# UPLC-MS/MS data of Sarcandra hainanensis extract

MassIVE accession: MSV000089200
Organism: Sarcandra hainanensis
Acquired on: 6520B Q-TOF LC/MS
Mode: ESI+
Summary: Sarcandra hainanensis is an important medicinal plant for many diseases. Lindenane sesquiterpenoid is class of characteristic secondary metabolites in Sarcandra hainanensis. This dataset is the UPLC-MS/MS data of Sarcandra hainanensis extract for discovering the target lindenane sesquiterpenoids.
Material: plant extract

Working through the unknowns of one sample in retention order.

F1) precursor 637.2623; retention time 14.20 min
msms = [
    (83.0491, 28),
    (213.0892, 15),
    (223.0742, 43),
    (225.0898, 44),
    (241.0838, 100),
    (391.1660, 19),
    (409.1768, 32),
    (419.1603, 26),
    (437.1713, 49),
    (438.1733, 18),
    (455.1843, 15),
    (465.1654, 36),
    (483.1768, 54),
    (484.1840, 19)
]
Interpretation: Peaks explained: 241.0838 C15H13O3+, 223.0742 C15H11O2+. Likely formula C35H40O11 ([M+H]+, ion C35H41O11+). Confidence 0.86.
Ranked candidates for C35H40O11 [M+H]+: chloramultilide D, CC=C(C)C(=O)OCC1(O)C2CC2C2(C)C3CC4(O)C5=C(C6=C(C)C(=O)OC6(O)C(O)C5(C)C5CC54)C34OC(=O)C(CO)=C4CC12 (0.21); something else (0.79)

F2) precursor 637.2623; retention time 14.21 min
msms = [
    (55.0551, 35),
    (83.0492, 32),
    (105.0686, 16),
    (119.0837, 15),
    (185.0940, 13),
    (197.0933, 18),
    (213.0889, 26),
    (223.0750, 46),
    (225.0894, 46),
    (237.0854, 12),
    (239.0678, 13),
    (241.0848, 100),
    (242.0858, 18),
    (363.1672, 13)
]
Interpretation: Fragments: 241.0848 C15H13O3+, 223.0750 C15H11O2+. Likely formula C35H40O11 ([M+H]+, ion C35H41O11+). Confidence 0.84.
Ranked candidates for C35H40O11 [M+H]+: chloramultilide D, CC=C(C)C(=O)OCC1(O)C2CC2C2(C)C3CC4(O)C5=C(C6=C(C)C(=O)OC6(O)C(O)C5(C)C5CC54)C34OC(=O)C(CO)=C4CC12 (0.21); something else (0.79)

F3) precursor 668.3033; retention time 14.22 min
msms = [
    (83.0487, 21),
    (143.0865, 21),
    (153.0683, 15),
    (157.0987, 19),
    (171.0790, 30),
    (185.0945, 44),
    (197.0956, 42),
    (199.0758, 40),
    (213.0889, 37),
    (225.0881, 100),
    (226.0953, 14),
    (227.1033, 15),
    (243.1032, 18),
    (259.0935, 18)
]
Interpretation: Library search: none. Formula: undetermined.

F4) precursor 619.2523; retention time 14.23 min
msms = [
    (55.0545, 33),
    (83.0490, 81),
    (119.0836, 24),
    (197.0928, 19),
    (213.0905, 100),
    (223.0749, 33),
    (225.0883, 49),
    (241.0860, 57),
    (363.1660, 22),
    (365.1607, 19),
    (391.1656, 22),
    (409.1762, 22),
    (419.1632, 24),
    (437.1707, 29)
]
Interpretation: Likely formula C35H38O10 ([M+H]+, ion C35H39O10+). A better scan would help confirm this. Confidence 0.88.

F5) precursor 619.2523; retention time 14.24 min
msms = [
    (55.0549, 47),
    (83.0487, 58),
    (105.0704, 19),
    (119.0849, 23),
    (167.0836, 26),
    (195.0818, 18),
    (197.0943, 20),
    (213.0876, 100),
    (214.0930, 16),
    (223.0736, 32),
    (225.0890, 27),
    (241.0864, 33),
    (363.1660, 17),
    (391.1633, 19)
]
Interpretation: Likely formula C35H38O10 ([M+H]+, ion C35H39O10+). A better scan would help confirm this. Confidence 0.88.

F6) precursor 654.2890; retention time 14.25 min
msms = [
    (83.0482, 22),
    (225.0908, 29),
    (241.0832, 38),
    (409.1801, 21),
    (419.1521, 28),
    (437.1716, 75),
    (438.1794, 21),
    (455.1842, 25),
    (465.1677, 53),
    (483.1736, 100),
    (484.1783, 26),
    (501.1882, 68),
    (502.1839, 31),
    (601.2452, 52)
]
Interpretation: Best ion formula, uncertain: C35H44NO11+. Another ion of the same compound would help confirm this. Confidence 0.81.

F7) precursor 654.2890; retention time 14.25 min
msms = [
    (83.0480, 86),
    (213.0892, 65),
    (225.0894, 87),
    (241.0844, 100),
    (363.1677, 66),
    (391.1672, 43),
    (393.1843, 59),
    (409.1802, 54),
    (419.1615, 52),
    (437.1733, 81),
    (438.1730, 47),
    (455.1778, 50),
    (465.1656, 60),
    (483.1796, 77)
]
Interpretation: Best ion formula, uncertain: C35H44NO11+. Another ion of the same compound would help confirm this. Confidence 0.81.

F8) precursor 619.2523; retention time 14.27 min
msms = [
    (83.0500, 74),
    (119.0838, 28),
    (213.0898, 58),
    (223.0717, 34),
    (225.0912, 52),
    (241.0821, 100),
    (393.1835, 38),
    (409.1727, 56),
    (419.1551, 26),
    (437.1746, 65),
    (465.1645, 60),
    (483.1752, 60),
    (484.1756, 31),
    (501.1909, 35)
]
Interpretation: Peaks explained: 437.1746 C29H25O4+, 83.0500 C5H7O+. Likely formula C35H38O10 ([M+H]+, ion C35H39O10+). Confidence 0.91.

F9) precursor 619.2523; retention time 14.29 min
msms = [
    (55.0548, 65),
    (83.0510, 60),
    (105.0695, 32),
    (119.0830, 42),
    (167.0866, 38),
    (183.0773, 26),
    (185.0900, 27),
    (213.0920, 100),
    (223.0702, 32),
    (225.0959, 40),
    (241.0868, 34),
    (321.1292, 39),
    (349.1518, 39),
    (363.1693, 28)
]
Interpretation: Composition C35H39O10+; not identified further. A better scan would help confirm this.

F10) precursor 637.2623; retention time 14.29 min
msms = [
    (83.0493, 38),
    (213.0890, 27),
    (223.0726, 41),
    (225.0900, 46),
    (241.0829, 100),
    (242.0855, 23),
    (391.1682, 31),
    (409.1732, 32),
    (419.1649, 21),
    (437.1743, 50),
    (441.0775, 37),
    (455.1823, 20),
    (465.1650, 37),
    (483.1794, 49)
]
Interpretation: Peaks explained: 241.0829 C15H13O3+, 223.0726 C15H11O2+. Likely formula C35H40O11 ([M+H]+, ion C35H41O11+). Confidence 0.85.
Ranked candidates for C35H40O11 [M+H]+: chloramultilide D, CC=C(C)C(=O)OCC1(O)C2CC2C2(C)C3CC4(O)C5=C(C6=C(C)C(=O)OC6(O)C(O)C5(C)C5CC54)C34OC(=O)C(CO)=C4CC12 (0.21); something else (0.79)

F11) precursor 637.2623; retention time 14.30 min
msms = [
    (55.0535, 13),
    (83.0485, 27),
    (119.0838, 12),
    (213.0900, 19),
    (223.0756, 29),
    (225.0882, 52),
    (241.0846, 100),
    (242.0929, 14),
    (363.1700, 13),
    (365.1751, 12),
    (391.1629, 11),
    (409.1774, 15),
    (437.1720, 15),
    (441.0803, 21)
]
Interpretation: Assigned ions: 241.0846 C15H13O3+, 223.0756 C15H11O2+, 83.0485 C5H7O+. Likely formula C35H40O11 ([M+H]+, ion C35H41O11+). Confidence 0.84.
Ranked candidates for C35H40O11 [M+H]+: chloramultilide D, CC=C(C)C(=O)OCC1(O)C2CC2C2(C)C3CC4(O)C5=C(C6=C(C)C(=O)OC6(O)C(O)C5(C)C5CC54)C34OC(=O)C(CO)=C4CC12 (0.21); something else (0.79)

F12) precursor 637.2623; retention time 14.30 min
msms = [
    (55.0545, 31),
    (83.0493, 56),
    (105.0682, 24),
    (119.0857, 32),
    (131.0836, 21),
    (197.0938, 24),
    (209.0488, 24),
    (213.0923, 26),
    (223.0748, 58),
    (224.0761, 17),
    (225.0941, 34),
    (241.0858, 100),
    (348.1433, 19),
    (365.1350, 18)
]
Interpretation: Likely formula C35H40O11 ([M+H]+, ion C35H41O11+). A better scan would help confirm this. Confidence 0.83.
Ranked candidates for C35H40O11 [M+H]+: chloramultilide D, CC=C(C)C(=O)OCC1(O)C2CC2C2(C)C3CC4(O)C5=C(C6=C(C)C(=O)OC6(O)C(O)C5(C)C5CC54)C34OC(=O)C(CO)=C4CC12 (0.17); something else (0.83)

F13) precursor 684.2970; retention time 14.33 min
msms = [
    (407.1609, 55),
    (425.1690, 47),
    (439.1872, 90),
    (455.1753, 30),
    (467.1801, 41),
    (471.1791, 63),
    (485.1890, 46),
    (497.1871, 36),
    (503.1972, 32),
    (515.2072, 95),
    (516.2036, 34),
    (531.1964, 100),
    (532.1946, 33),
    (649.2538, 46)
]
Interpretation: Peaks explained: 516.2036 C23H34NO12+, 515.2072 C24H35O12+. Best ion formula, uncertain: C36H46NO12+. Confidence 0.56.

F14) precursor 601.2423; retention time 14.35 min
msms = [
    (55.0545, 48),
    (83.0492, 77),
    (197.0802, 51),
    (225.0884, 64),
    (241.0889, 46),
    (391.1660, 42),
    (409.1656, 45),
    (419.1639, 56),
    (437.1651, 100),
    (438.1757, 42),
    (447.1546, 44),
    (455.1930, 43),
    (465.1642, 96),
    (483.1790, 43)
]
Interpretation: Best ion formula, uncertain: C35H37O9+. Another ion of the same compound would help confirm this. Confidence 0.81.

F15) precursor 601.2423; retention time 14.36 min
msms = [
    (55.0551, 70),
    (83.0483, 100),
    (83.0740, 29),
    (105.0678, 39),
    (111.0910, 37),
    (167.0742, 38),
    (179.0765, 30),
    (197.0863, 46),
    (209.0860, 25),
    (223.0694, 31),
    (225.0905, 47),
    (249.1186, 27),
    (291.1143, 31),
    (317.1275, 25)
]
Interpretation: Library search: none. Formula: undetermined. Small ions: 111.0910 C6H11N2+, 55.0551 C4H7+.
